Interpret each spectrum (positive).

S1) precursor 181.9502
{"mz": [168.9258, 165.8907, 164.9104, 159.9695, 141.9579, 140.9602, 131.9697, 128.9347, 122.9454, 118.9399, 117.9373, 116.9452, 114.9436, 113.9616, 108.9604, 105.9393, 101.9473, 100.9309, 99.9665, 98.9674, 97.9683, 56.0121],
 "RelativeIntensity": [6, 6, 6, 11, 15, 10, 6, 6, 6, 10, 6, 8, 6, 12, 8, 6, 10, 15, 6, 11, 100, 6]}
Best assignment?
Reads as inorganic or metal-containing ion. Retention time: 1001 s.

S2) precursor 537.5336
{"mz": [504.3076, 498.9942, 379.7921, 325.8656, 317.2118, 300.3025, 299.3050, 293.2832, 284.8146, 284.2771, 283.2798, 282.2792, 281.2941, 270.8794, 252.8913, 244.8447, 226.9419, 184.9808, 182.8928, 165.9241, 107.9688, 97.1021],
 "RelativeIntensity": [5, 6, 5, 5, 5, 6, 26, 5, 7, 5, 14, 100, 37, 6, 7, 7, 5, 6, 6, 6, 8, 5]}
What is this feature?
C34H69N2O2+; most likely C34H68N2O2 as [M+H]+. No structure assigned. Retention time: 844 s.
Ranked candidates for C34H68N2O2 [M+H]+: 0.36 N-[2-(hexadecanoylamino)ethyl]hexadecanamide, CCCCCCCCCCCCCCCC(=O)NCCNC(=O)CCCCCCCCCCCCCCC; 0.07 2-hexyl-N-[2-(2-hexyldecanoylamino)ethyl]decanamide, CCCCCCCCC(CCCCCC)C(=O)NCCNC(=O)C(CCCCCC)CCCCCCCC; 0.57 something else
Peak formulas, by exact mass: m/z 281.2941 C18H37N2+; m/z 282.2792 C18H36NO+; m/z 293.2832 C20H37O+; m/z 299.3050 C18H39N2O+

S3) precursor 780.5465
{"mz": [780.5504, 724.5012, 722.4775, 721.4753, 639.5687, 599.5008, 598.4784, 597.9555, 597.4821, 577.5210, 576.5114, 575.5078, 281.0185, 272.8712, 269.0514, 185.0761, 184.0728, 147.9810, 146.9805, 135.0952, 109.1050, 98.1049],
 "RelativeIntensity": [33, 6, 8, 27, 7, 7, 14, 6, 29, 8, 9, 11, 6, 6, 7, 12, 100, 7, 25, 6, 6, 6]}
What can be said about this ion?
Ion formula probably C42H80NNaO8P+. Class: Glycerophospholipids. Retention time: 819 s.
Peak formulas, by exact mass: m/z 146.9805 C2H5NaO4P+; m/z 721.4753 C39H71NaO8P+; m/z 780.5504 C42H80NNaO8P+ (precursor)

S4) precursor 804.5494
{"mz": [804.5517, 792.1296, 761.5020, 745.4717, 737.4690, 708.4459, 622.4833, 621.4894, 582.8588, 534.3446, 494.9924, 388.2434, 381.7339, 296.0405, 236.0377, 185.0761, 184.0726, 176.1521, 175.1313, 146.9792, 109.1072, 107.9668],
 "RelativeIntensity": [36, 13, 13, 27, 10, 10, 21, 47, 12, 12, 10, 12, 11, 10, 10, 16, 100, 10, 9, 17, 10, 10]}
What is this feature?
C46H79NO8P+; most likely C46H78NO8P as [M+H]+. No structure assigned. Class: Glycerophospholipids. This scan alone may not settle the call. Retention time: 808 s.
Peak formulas, by exact mass: m/z 175.1313 C9H19O3+; m/z 184.0726 C5H15NO4P+; m/z 388.2434 C16H39NO7P+; m/z 534.3446 C31H51O5P+•; m/z 621.4894 C44H63NO+•; m/z 708.4459 C43H65O6P+•; m/z 804.5517 C46H79NO8P+ (precursor)

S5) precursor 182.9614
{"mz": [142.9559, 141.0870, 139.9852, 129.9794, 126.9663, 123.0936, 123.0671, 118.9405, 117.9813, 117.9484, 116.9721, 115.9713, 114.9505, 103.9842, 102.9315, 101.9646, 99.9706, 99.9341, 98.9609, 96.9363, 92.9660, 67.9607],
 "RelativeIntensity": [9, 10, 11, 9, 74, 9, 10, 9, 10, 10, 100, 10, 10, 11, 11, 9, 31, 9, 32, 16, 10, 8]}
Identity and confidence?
Reads as inorganic or metal-containing ion. Retention time: 977 s.

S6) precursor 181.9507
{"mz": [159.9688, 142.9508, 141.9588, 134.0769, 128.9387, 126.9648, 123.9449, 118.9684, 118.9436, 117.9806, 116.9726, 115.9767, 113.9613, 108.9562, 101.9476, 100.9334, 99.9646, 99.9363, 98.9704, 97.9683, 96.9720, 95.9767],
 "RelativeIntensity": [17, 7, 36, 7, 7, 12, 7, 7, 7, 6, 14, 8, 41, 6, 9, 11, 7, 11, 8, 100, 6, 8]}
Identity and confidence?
Reads as inorganic or metal-containing ion. Retention time: 998 s.

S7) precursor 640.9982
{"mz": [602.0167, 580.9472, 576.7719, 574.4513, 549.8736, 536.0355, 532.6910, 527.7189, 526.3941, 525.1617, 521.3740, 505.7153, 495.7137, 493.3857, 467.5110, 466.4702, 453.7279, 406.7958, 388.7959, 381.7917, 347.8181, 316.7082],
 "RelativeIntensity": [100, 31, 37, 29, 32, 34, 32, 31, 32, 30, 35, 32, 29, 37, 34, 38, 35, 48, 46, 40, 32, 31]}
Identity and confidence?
Reads as inorganic or metal-containing ion. Retention time: 1015 s.

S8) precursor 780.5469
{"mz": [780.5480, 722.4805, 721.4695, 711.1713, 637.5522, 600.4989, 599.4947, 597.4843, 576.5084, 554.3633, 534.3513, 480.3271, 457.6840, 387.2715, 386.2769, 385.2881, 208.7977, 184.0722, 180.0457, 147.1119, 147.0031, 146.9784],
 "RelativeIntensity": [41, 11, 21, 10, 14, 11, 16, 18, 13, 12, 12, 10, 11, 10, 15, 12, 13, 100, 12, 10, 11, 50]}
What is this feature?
Probably PC 36:5, C44H78NO8P, as [M+H]+. This scan alone may not settle the call. Retention time: 826 s.
Peak formulas, by exact mass: m/z 184.0722 C5H15NO4P+; m/z 385.2881 C29H37+; m/z 534.3513 C27H53NO7P+; m/z 600.4989 C38H66NO4+; m/z 637.5522 C43H73O3+; m/z 780.5480 C44H79NO8P+ (precursor)

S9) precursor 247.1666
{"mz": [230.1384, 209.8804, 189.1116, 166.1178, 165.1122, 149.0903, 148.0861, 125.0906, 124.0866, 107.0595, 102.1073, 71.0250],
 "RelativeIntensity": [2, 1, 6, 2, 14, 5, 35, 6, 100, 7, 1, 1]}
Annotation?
Ion formula probably C12H19N6+. Retention time: 977 s.
Peak formulas, by exact mass: m/z 107.0595 C6H7N2+; m/z 124.0866 C6H10N3+; m/z 148.0861 C8H10N3+; m/z 165.1122 C8H13N4+; m/z 189.1116 C10H13N4+

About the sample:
Species: Mus musculus
Acquired on: maXis
Preparation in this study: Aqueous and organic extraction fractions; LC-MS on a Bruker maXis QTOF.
Extract: aqueous
Title: Mouse dataset
Keywords: Mouse
Accession: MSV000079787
